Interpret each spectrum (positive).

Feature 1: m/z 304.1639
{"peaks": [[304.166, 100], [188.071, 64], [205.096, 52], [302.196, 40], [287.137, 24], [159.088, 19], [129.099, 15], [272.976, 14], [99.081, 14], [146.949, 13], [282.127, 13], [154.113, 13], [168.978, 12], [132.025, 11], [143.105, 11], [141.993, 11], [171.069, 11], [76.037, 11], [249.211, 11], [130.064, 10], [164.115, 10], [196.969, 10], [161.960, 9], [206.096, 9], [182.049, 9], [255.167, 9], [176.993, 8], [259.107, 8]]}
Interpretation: Neutral losses: NH3 to 287.137, C2H7N to 259.107. RT 225 s.

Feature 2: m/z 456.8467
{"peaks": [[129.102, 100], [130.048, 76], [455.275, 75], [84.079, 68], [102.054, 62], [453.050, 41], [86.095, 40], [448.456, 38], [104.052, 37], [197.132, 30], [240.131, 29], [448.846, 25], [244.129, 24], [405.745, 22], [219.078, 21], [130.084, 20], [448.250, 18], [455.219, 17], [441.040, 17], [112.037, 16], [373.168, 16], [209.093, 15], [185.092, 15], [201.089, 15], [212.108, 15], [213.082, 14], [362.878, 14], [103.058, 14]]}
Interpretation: No confident match or formula. RT 242 s.

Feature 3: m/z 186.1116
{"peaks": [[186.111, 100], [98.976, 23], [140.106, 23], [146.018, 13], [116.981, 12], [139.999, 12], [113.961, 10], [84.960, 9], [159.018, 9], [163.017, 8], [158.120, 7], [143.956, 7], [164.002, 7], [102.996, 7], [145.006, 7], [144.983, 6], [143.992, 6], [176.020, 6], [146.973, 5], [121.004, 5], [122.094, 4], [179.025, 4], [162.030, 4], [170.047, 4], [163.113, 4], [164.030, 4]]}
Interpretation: Tentative composition C9H16NO3+. RT 246 s.

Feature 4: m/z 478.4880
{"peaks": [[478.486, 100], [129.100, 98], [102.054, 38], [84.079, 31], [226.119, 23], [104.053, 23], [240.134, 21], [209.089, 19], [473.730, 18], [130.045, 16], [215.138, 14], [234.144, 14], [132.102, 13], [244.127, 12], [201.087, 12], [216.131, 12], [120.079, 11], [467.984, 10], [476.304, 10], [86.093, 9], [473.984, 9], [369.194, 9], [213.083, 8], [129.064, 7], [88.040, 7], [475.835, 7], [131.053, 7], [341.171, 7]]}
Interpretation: No annotation. RT 248 s.

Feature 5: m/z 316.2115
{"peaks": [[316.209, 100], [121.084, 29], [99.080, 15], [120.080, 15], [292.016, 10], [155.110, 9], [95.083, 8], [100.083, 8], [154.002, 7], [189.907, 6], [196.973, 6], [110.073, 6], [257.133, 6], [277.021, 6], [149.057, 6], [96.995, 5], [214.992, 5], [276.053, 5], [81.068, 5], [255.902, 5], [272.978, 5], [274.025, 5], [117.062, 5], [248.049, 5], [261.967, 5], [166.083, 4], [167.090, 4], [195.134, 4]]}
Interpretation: Tentative composition C16H30NO5+. This scan alone may not settle the call. RT 255 s.

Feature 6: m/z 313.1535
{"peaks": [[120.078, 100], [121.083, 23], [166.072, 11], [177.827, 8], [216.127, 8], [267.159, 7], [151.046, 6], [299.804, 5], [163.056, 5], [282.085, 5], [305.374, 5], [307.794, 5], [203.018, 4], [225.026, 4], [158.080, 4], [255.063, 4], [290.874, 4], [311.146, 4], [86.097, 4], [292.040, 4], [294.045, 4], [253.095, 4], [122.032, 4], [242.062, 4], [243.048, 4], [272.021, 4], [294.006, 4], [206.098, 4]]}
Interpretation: [M+H]+ of C18H20N2O3; a weak lead is Phe-Phe, NC(Cc1ccccc1)C(=O)NC(Cc1ccccc1)C(=O)O or something close to it. RT 255 s.
Annotated peaks: 86.097 = C5H12N+; 158.080 = C7H12NO3+; 166.072 = C8H10N2O2+•
Chance of each structure for C18H20N2O3 [M+H]+: 0.56 Phe-Phe, NC(Cc1ccccc1)C(=O)NC(Cc1ccccc1)C(=O)O; 0.44 none of these

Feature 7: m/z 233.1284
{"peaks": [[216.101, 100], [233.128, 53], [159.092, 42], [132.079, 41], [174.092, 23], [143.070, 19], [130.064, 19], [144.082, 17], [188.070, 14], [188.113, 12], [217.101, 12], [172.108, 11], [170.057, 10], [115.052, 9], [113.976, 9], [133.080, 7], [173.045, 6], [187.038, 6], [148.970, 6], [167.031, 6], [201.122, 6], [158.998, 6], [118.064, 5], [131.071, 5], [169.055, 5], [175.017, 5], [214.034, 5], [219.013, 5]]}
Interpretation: Ion formula C13H17N2O2+; adduct and structure open. This scan alone may not settle the call. RT 257 s.

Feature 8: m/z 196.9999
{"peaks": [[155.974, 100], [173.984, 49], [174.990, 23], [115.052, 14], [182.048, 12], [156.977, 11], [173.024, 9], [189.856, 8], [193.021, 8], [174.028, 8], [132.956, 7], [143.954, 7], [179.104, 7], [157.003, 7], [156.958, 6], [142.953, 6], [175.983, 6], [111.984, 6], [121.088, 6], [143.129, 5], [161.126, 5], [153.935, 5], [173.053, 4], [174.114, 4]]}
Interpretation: Reads as inorganic or metal-containing ion. RT 257 s.

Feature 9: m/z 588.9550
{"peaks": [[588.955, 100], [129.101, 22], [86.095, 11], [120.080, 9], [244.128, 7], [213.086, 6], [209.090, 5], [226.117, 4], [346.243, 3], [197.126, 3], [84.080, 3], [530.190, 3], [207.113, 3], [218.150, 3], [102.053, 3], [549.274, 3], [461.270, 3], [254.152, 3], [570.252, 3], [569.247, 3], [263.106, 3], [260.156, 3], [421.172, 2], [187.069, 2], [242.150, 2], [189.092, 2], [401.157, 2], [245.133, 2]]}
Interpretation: Not annotated. RT 258 s.

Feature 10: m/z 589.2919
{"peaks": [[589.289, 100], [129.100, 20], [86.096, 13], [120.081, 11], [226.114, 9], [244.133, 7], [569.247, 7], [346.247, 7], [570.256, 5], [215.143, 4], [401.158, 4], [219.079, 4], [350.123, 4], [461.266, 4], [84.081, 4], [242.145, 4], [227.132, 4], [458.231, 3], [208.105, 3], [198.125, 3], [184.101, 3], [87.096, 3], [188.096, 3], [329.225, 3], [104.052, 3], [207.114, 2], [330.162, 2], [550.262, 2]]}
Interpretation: Not annotated. RT 259 s.

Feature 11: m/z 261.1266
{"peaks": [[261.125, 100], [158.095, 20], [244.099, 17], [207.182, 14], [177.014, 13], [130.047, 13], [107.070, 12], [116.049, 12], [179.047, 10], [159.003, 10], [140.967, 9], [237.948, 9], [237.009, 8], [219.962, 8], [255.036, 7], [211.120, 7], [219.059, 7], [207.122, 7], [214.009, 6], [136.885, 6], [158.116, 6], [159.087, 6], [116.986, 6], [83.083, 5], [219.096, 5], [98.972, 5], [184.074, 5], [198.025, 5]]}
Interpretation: Tentative composition C11H21N2O3S+. This scan alone may not settle the call. RT 289 s.

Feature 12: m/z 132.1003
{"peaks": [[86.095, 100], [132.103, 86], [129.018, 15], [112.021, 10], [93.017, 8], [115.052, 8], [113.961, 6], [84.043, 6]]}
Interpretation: Neutral losses: CH2O2 to 86.095. RT 289 s.

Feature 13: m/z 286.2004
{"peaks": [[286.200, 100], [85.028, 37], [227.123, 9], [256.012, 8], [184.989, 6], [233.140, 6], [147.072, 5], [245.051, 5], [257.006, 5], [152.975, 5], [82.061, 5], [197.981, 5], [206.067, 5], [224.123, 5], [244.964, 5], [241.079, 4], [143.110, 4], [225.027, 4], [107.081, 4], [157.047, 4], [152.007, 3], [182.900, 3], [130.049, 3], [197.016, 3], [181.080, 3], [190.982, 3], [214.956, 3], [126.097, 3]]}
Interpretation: Tentative composition C15H28NO4+. RT 293 s.

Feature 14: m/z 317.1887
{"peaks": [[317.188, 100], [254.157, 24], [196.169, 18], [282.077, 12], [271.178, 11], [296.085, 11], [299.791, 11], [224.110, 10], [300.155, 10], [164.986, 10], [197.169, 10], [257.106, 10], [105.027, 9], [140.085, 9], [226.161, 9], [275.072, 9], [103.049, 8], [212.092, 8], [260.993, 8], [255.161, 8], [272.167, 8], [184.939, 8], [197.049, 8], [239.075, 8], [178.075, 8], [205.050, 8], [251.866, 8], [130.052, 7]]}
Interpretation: Neutral losses: CH3NO to 272.167. RT 293 s.

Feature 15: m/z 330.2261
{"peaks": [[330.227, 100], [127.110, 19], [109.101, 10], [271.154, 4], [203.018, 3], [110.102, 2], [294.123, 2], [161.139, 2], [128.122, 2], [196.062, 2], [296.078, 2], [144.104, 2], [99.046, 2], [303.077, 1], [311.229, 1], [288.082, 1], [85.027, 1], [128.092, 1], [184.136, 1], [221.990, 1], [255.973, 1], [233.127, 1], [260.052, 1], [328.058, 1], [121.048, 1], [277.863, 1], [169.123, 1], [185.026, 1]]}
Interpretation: Tentative composition C17H32NO5+. RT 297 s.

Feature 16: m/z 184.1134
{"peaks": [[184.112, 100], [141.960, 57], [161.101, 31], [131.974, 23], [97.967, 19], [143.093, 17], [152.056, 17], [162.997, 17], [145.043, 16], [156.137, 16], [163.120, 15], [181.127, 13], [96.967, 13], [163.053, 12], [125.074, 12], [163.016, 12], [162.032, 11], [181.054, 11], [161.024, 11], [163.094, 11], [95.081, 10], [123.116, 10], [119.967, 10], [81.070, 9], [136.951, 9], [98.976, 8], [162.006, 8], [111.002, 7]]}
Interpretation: Unknown. RT 299 s.

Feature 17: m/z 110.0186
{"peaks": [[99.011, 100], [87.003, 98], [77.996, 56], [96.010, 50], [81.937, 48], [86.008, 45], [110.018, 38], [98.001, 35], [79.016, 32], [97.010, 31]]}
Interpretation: Reads as magnesium adduct ion (MgC2H7O2Na+). RT 317 s.

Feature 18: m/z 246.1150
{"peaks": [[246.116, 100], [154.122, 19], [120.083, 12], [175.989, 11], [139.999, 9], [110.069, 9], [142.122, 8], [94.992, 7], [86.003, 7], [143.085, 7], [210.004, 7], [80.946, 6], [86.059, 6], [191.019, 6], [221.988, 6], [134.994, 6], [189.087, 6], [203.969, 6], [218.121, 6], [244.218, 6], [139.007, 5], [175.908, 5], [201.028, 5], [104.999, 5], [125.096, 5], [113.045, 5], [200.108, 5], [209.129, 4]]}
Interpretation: Not annotated. RT 320 s.

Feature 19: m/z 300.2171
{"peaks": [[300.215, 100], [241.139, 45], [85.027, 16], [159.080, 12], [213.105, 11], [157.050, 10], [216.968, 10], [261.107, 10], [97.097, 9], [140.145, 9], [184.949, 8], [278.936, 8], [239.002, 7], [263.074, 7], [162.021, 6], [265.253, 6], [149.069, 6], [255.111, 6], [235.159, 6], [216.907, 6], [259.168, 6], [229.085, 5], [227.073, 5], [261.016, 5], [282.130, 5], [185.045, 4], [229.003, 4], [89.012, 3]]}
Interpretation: Tentative composition C16H30NO4+. This scan alone may not settle the call. RT 324 s.

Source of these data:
Species: Mus musculus
MS platform: maXis
Sample: health: autism spectrum disorder model
Dataset: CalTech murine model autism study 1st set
